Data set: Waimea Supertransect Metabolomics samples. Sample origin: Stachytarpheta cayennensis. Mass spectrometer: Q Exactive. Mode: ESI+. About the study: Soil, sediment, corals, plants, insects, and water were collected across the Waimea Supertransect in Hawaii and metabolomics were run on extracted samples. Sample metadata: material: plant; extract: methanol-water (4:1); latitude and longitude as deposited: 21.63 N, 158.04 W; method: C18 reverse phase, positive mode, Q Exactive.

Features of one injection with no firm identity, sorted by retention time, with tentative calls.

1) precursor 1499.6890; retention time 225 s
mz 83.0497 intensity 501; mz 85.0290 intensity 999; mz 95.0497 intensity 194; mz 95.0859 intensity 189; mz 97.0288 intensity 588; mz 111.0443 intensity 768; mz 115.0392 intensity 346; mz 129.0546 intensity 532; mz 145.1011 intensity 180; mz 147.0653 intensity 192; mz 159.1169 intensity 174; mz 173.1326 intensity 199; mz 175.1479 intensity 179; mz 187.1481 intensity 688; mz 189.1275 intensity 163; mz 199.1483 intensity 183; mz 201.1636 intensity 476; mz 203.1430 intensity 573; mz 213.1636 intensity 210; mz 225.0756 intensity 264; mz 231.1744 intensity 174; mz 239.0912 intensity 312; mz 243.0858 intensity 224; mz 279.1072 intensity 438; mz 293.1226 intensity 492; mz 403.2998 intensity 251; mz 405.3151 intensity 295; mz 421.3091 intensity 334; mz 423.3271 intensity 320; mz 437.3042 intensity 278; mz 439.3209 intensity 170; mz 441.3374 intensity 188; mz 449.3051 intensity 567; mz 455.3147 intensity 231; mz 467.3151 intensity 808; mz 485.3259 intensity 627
Fragments with one fitting formula: 173.1326 C13H17+, 159.1169 C12H15+, 145.1011 C11H13+, 129.0546 C6H9O3+, 115.0392 C5H7O3+, 111.0443 C6H7O2+, 97.0288 C5H5O2+, 95.0859 C7H11+, 95.0497 C6H7O+, 85.0290 C4H5O2+, 83.0497 C5H7O+.

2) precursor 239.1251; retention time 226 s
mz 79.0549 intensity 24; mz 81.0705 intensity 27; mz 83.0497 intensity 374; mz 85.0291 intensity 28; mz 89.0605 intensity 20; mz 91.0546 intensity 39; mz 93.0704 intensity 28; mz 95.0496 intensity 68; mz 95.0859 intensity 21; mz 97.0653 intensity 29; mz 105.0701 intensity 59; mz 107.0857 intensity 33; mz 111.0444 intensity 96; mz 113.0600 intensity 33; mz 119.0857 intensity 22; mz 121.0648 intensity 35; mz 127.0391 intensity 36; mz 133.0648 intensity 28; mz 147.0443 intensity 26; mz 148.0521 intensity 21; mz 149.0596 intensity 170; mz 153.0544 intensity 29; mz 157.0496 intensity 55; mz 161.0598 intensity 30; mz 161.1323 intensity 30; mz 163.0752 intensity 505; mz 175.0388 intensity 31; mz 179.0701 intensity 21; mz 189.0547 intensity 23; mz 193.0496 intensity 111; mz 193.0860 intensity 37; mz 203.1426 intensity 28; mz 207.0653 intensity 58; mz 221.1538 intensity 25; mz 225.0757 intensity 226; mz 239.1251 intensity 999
Ion formula C11H20NaO4+; adduct and structure open. A better scan would help confirm this.

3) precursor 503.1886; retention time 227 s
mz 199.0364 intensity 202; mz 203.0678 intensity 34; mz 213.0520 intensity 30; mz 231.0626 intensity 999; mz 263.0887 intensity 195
Ion formula probably C24H32NaO10+.
Peak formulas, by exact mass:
- 199.0364 = C10H8NaO3+
- 231.0626 = C11H12NaO4+
- 263.0887 = C12H16NaO5+

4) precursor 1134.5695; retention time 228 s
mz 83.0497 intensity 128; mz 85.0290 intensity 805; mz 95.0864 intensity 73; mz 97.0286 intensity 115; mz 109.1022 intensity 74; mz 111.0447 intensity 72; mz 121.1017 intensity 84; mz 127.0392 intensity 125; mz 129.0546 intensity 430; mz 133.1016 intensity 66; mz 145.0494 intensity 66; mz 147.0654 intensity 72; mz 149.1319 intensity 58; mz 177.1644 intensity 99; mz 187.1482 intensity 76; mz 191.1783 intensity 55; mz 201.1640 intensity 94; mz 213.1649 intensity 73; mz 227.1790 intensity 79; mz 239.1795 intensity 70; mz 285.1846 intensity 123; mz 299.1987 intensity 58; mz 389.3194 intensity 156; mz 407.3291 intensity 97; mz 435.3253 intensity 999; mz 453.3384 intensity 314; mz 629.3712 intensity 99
Likely formula C54H84O24 ([M+NH4]+, ion C54H88NO24+).
Peak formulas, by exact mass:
- 83.0497 = C5H7O+
- 85.0290 = C4H5O2+
- 95.0864 = C7H11+
- 97.0286 = C5H5O2+
- 109.1022 = C8H13+
- 111.0447 = C6H7O2+
- 121.1017 = C9H13+
- 127.0392 = C6H7O3+
- 129.0546 = C6H9O3+
- 133.1016 = C10H13+
- 145.0494 = C6H9O4+
- 147.0654 = C6H11O4+
- 149.1319 = C11H17+
- 177.1644 = C13H21+
- 187.1482 = C14H19+
- 201.1640 = C15H21+
- 213.1649 = C16H21+
- 227.1790 = C17H23+
- 239.1795 = C18H23+
- 285.1846 = C19H25O2+
- 435.3253 = C30H43O2+
- 453.3384 = C30H45O3+
- 629.3712 = C36H53O9+

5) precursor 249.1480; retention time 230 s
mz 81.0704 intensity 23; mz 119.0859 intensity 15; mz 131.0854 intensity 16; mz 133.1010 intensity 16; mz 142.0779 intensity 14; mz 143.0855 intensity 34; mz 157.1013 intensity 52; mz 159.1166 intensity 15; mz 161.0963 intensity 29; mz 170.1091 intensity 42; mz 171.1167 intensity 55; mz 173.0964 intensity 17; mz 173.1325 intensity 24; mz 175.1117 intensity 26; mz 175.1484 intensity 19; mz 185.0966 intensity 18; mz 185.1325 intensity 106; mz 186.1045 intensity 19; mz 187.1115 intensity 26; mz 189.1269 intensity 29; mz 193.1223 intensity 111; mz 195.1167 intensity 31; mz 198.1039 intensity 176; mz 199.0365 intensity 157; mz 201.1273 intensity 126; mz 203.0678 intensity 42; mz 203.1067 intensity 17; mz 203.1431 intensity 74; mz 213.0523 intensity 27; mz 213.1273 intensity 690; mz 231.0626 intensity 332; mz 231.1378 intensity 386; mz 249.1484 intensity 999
Likely formula C15H20O3 ([M+H]+, ion C15H21O3+). Likely class: Indanes.
Ranked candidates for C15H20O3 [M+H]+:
- CC1=C2C(=CC(C)(C)C2O)C(=O)C(C)(O)C12CC2 0.30
- Pterosin A, Cc1cc2c(c(C)c1CCO)C(=O)C(C)(CO)C2 0.16
- Cc1cc2c(c(C)c1CCO)C(=O)C(C)(C)C2O 0.14
- Gloeophyllol C, C=C1c2c(O)c(C)c(CCO)c(C)c2CC1(C)O 0.08
- Strossmayerin, Cc1c2c(c(O)c3c1CC(C)(CO)C3)COCC2 0.07
- none of these 0.25
Peak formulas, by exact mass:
- 143.0855 = C11H11+
- 157.1013 = C12H13+ (loss of C3H8O3)
- 161.0963 = C11H13O+ (loss of C4H8O2)
- 171.1167 = C13H15+ (loss of C2H6O3)
- 185.1325 = C14H17+ (loss of CH2O2 + H2O)
- 189.1269 = C13H17O+ (loss of C2H4O2)
- 193.1223 = C12H17O2+ (loss of C3H4O)
- 195.1167 = C15H15+ (loss of 3 H2O)
- 198.1039 = C14H14O+•
- 201.1273 = C14H17O+ (loss of CH4O2)
- 203.1431 = C14H19O+ (loss of CH2O2)
- 213.1273 = C15H17O+ (loss of 2 H2O)
- 231.1378 = C15H19O2+ (loss of H2O)
- 249.1484 = C15H21O3+ precursor

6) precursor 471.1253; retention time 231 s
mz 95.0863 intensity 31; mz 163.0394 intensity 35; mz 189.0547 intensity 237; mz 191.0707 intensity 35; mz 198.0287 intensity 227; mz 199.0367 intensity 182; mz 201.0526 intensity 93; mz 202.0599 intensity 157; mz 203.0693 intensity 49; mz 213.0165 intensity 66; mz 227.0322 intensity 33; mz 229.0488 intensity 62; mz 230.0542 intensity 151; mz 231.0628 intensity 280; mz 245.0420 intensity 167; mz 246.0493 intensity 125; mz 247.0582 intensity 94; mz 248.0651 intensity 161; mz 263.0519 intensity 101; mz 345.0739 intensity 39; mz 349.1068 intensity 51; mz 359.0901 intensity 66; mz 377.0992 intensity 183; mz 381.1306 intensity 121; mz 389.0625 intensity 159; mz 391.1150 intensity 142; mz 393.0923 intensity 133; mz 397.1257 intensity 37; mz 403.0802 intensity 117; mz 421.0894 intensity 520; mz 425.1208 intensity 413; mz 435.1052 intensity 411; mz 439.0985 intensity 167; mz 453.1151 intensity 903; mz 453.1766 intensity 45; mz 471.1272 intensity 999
Likely formula C22H24O10 ([M+Na]+, ion C22H24NaO10+).
Peak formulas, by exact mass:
- 189.0547 = C11H9O3+
- 198.0287 = C10H7NaO3+•
- 199.0367 = C10H8NaO3+
- 201.0526 = C10H10NaO3+
- 202.0599 = C10H11NaO3+•
- 203.0693 = C10H12NaO3+
- 213.0165 = C10H6NaO4+
- 231.0628 = C11H12NaO4+
- 245.0420 = C11H10NaO5+
- 247.0582 = C11H12NaO5+
- 248.0651 = C11H13NaO5+•
- 349.1068 = C21H17O5+
- 377.0992 = C20H18NaO6+ (loss of C2H6O4)
- 381.1306 = C20H22NaO6+ (loss of C2H2O4)
- 391.1150 = C21H20NaO6+ (loss of CH4O4)
- 397.1257 = C20H22NaO7+ (loss of C2H2O3)
- 425.1208 = C21H22NaO8+ (loss of CH2O2)
- 453.1151 = C22H22NaO9+ (loss of H2O)
- 471.1272 = C22H24NaO10+ precursor

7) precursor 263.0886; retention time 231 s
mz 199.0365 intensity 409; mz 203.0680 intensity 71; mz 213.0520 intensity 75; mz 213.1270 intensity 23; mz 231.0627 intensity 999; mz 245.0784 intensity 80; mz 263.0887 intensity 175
Likely formula C12H16O5 ([M+Na]+, ion C12H16NaO5+). A better scan would help confirm this.
Peak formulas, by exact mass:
- 203.0680 = C10H12NaO3+ (loss of C2H4O2)
- 231.0627 = C11H12NaO4+ (loss of CH4O)
- 245.0784 = C12H14NaO4+ (loss of H2O)
- 263.0887 = C12H16NaO5+ precursor

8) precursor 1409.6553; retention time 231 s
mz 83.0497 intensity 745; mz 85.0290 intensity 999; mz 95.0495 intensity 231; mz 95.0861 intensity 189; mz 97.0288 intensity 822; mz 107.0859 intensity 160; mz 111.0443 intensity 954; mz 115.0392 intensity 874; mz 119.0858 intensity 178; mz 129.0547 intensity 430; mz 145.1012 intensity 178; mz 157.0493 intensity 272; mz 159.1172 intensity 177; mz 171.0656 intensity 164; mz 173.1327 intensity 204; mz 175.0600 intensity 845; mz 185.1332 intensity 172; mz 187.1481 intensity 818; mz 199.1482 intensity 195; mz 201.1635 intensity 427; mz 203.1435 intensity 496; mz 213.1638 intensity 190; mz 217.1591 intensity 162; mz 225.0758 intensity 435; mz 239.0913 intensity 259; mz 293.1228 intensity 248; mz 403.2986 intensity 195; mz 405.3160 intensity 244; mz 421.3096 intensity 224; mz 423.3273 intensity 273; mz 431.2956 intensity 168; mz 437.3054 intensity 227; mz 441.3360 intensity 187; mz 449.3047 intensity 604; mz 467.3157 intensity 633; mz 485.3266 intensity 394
Fragments with one fitting formula: 173.1327 C13H17+, 171.0656 C8H11O4+, 159.1172 C12H15+, 145.1012 C11H13+, 129.0547 C6H9O3+, 119.0858 C9H11+, 115.0392 C5H7O3+, 111.0443 C6H7O2+, 107.0859 C8H11+, 97.0288 C5H5O2+, 95.0861 C7H11+, 95.0495 C6H7O+, 85.0290 C4H5O2+, 83.0497 C5H7O+.

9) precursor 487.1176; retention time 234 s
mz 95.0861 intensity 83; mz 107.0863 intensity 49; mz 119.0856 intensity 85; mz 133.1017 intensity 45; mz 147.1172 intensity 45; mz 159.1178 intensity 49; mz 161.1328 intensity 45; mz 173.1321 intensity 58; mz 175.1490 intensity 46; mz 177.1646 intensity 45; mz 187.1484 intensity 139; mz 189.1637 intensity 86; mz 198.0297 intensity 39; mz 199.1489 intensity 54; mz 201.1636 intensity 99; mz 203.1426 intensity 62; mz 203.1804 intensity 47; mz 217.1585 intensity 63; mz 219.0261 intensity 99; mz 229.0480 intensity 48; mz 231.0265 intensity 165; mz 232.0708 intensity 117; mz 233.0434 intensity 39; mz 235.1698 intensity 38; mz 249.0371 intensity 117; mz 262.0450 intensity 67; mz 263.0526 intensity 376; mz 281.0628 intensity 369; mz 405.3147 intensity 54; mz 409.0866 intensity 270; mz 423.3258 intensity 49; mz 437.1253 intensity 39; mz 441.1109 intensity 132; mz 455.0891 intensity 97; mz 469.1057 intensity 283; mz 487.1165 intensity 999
Fragments with one fitting formula: 161.1328 C12H17+, 159.1178 C12H15+, 147.1172 C11H15+, 133.1017 C10H13+, 119.0856 C9H11+, 107.0863 C8H11+, 95.0861 C7H11+.

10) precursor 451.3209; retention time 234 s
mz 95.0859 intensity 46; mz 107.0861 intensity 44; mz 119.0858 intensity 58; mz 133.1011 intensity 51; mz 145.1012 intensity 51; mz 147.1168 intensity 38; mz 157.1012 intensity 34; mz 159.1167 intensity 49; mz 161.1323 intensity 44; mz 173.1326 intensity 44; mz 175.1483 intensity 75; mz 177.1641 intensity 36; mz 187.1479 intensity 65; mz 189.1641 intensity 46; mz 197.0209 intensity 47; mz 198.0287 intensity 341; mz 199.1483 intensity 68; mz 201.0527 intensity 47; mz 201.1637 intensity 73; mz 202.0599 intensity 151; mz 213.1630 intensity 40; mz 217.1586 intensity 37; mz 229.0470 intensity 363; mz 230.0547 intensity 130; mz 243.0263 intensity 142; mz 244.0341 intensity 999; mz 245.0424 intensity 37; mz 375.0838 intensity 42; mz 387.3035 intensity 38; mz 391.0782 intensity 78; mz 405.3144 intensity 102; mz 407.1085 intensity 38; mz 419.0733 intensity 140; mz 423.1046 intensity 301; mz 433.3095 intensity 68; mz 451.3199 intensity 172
Ion formula C30H43O3+; adduct and structure open. A better scan would help confirm this. Much of the strong signal is not assigned to this ion.

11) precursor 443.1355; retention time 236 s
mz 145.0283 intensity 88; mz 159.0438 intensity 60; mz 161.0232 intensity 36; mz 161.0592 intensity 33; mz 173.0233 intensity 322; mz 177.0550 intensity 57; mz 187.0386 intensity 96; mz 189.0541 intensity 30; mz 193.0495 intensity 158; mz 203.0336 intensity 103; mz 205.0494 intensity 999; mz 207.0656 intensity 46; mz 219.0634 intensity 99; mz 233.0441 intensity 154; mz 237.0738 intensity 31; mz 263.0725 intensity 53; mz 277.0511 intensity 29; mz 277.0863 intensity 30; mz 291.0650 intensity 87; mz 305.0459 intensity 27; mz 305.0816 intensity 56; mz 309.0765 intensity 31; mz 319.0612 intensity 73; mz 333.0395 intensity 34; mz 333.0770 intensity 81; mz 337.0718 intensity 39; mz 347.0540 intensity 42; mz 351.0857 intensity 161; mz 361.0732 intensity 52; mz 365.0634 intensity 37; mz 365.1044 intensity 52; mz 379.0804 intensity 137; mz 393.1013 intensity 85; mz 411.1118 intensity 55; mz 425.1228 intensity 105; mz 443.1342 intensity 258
Likely metal adduct ion.

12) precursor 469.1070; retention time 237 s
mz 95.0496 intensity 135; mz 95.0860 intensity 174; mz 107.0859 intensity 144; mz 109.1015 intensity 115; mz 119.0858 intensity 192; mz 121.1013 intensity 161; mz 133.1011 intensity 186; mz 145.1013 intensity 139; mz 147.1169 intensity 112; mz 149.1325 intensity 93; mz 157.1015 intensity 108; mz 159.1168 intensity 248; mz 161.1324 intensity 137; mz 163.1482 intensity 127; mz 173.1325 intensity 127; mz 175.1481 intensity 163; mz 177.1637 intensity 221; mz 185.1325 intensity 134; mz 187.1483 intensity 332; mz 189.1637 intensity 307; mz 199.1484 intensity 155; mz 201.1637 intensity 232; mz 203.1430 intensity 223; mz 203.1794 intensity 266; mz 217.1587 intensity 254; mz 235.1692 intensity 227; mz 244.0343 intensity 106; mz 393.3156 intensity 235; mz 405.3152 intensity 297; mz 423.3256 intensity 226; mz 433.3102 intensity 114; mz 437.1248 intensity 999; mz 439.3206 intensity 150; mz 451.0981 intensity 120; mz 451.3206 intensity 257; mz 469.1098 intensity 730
Losses from the precursor: H2O to 451.0981. Fragments with one fitting formula: 173.1325 C13H17+, 163.1482 C12H19+, 161.1324 C12H17+, 159.1168 C12H15+, 157.1015 C12H13+, 149.1325 C11H17+, 147.1169 C11H15+, 145.1013 C11H13+, 133.1011 C10H13+, 121.1013 C9H13+, 119.0858 C9H11+, 109.1015 C8H13+, 107.0859 C8H11+, 95.0860 C7H11+, 95.0496 C6H7O+.

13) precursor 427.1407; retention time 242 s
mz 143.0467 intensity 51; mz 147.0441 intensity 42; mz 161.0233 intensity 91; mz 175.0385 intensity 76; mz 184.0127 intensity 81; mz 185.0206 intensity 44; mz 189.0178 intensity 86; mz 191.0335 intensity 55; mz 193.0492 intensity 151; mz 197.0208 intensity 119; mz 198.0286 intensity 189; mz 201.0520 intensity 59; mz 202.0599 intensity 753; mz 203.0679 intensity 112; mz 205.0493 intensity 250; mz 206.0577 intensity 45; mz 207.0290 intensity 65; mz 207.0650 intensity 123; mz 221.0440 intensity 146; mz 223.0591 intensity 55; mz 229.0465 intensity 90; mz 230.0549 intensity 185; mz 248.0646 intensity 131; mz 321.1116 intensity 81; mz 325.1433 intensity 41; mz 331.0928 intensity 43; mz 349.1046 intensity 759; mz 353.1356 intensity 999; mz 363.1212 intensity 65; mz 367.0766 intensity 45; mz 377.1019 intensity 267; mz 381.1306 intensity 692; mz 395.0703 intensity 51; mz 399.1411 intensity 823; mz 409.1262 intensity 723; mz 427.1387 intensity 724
Likely metal adduct ion.

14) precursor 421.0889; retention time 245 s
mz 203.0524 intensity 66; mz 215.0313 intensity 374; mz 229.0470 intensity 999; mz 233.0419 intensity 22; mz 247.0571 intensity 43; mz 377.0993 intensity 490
Ion formula probably C21H18NaO8+. Another ion of the same compound would help confirm this.
Peak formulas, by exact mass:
- 215.0313 = C10H8NaO4+
- 229.0470 = C11H10NaO4+
- 377.0993 = C20H18NaO6+ (loss of CO2)

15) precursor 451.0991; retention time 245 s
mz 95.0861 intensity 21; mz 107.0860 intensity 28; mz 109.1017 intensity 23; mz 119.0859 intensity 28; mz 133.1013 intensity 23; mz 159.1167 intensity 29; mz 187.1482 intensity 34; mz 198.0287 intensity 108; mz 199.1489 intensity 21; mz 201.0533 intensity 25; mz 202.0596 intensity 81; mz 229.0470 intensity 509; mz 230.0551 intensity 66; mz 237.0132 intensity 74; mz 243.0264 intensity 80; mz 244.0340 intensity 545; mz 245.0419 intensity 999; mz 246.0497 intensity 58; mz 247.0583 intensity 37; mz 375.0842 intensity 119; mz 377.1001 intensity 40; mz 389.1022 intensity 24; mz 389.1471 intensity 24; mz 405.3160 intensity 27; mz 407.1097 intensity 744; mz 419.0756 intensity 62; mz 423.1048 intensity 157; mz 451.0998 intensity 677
Likely formula C22H20O9 ([M+Na]+, ion C22H20NaO9+).
Peak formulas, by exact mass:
- 198.0287 = C10H7NaO3+•
- 229.0470 = C11H10NaO4+
- 243.0264 = C11H8NaO5+
- 244.0340 = C11H9NaO5+•
- 245.0419 = C11H10NaO5+
- 375.0842 = C20H16NaO6+ (loss of C2H4O3)
- 407.1097 = C21H20NaO7+ (loss of CO2)
- 419.0756 = C21H16NaO8+ (loss of CH4O)
- 423.1048 = C21H20NaO8+ (loss of CO)
- 451.0998 = C22H20NaO9+ precursor

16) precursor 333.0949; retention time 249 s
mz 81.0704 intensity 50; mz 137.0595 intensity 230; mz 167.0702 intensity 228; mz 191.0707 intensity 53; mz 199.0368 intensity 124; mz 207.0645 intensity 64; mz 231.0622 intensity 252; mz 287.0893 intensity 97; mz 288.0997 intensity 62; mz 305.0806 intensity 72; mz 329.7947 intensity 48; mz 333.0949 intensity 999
Ion formula probably C15H18NaO7+.
Peak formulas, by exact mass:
- 81.0704 = C6H9+
- 137.0595 = C8H9O2+
- 167.0702 = C9H11O3+
- 191.0707 = C11H11O3+
- 199.0368 = C10H8NaO3+
- 287.0893 = C14H16NaO5+ (loss of CH2O2)
- 333.0949 = C15H18NaO7+ precursor
